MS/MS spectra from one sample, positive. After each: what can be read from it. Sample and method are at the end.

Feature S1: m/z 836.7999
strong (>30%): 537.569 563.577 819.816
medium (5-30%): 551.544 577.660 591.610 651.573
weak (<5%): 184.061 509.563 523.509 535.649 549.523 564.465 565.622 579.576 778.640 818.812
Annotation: Best ion formula, uncertain: C53H106NO5+. This scan alone may not settle the call. RT = 71.1 min

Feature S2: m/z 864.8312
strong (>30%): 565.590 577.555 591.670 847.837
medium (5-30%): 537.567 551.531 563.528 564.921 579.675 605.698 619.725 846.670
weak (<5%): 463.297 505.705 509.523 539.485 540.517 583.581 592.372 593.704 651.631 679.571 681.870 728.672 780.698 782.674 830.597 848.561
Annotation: Best ion formula, uncertain: C55H110NO5+. RT = 72.4 min

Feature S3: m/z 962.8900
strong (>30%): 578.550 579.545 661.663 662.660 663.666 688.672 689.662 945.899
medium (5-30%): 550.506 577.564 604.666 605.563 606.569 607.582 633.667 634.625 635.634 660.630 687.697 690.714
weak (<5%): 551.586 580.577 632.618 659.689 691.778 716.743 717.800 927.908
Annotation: Best ion formula, uncertain: C61H118NO6+. What was isolated is the M+2 isotope of that ion. RT = 72.4 min

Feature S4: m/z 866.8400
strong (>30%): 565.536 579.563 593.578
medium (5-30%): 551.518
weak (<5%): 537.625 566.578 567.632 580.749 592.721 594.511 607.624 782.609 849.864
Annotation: Best ion formula, uncertain: C55H110NO5+. What was isolated is the M+2 isotope of that ion. RT = 72.5 min

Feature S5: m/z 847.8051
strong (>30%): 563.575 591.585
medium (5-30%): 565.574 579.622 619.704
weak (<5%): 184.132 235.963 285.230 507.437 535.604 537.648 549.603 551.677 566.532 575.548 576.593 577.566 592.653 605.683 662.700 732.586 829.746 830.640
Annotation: Best ion formula, uncertain: C55H107O5+. This scan alone may not settle the call. Much of the strong signal is not assigned to this ion. RT = 72.5 min

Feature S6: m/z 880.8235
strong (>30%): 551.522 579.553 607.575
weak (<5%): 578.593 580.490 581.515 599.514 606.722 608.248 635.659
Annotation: Ion formula C55H110NO6+; adduct and structure open. Likely class: Glycerolipids. RT = 72.9 min

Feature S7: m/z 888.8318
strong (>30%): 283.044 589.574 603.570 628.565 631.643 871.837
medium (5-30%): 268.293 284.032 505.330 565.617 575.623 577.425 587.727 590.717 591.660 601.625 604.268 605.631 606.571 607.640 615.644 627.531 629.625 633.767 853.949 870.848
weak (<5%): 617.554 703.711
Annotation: Best ion formula, uncertain: C57H110NO5+. This scan alone may not settle the call. RT = 72.0 min

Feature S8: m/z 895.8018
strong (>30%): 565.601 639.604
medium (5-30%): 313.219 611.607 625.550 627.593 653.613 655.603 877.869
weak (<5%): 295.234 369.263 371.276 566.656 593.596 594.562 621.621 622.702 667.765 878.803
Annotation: Ion formula C59H107O5+; adduct and structure open. This scan alone may not settle the call. Much of the strong signal is not assigned to this ion. RT = 71.0 min

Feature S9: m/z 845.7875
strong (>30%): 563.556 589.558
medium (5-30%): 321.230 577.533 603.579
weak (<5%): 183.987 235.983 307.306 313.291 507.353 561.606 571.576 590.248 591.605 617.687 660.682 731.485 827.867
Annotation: Best ion formula, uncertain: C55H105O5+. RT = 71.0 min

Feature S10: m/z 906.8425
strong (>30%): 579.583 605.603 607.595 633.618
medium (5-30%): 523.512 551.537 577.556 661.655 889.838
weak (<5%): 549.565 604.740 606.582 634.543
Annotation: Best ion formula, uncertain: C57H112NO6+. This scan alone may not settle the call. RT = 71.6 min

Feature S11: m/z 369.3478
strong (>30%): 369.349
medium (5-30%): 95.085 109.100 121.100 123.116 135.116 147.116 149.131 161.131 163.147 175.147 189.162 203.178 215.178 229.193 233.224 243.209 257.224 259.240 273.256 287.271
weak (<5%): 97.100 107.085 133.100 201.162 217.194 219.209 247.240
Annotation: [M+H-H2O]+ of C27H46O; a weak lead is Cholesterol, CC(C)CCCC(C)C1CCC2C3CC=C4CC(O)CCC4(C)C3CCC12C or something close to it. RT = 72.1 min.
Chance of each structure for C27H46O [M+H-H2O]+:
- Cholesterol, CC(C)CCCC(C)C1CCC2C3CC=C4CC(O)CCC4(C)C3CCC12C: 0.31
- something else: 0.69
Annotated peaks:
- 369.349 C27H45+ (precursor)
- 287.271 C21H35+ loss of C6H10
- 273.256 C20H33+ loss of C7H12
- 259.240 C19H31+ loss of C8H14
- 257.224 C19H29+ loss of C8H16
- 247.240 C18H31+ loss of C9H14
- 243.209 C18H27+ loss of C9H18
- 233.224 C17H29+ loss of C10H16
- 229.193 C17H25+ loss of C10H20
- 219.209 C16H27+ loss of C11H18
- 217.194 C16H25+ loss of C11H20
- 215.178 C16H23+ loss of C11H22
- 203.178 C15H23+ loss of C12H22
- 201.162 C15H21+ loss of C12H24
- 189.162 C14H21+ loss of C13H24
- 175.147 C13H19+ loss of C14H26
- 163.147 C12H19+
- 161.131 C12H17+
- 149.131 C11H17+
- 147.116 C11H15+
- 135.116 C10H15+
- 133.100 C10H13+
- 123.116 C9H15+
- 121.100 C9H13+
- 109.100 C8H13+
- 107.085 C8H11+
- 97.100 C7H13+
- 95.085 C7H11+

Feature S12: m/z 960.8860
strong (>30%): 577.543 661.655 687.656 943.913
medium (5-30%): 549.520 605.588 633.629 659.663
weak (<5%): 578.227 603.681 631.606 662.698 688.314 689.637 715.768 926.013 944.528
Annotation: Best ion formula, uncertain: C61H118NO6+. RT = 72.4 min

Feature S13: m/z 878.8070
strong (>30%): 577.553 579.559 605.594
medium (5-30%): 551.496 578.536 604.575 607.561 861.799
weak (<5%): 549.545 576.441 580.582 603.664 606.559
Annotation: Best ion formula, uncertain: C55H108NO6+. RT = 71.3 min

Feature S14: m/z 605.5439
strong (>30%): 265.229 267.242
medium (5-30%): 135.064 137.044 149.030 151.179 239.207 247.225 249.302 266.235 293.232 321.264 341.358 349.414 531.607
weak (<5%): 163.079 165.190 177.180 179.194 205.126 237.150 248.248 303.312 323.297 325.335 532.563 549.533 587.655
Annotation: Ion formula C39H73O4+; adduct and structure open. This scan alone may not settle the call. RT = 72.2 min

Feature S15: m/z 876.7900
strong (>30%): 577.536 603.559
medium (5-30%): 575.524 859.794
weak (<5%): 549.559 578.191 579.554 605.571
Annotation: Ion formula C55H106NO6+; adduct and structure open. Likely class: Glycerolipids. This scan alone may not settle the call. RT = 72.8 min.
Annotated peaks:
- 859.794 C55H105NO5+•

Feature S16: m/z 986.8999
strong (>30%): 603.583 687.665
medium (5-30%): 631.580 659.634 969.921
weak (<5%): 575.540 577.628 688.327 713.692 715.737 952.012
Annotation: Ion formula C63H120NO6+; adduct and structure open. This scan alone may not settle the call. RT = 72.2 min

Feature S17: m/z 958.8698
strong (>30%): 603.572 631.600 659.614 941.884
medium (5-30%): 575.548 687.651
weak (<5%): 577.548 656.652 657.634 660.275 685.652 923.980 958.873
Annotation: Best ion formula, uncertain: C61H116NO6+. This scan alone may not settle the call. RT = 71.1 min

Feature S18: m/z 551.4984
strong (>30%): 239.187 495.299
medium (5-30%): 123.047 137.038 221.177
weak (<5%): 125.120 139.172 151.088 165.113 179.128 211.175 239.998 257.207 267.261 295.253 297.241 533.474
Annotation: Ion formula C35H67O4+; adduct and structure open. This scan alone may not settle the call. RT = 71.3 min

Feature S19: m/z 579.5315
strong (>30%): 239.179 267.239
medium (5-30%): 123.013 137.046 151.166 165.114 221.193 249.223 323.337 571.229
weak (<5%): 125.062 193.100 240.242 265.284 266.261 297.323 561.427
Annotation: Ion formula C37H71O4+; adduct and structure open. This scan alone may not settle the call. RT = 71.6 min

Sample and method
Organism or sample type: Homo sapiens
Instrument: LTQ Orbitrap Velos
Preparation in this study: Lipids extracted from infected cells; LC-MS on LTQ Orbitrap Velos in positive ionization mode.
Material: cells
Time: 48 h post-infection
Dose: MOI 5
Method: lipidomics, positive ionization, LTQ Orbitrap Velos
Strain: 2B4
Treatment: icSARS-CoV delta ORF6 mutant infection
Data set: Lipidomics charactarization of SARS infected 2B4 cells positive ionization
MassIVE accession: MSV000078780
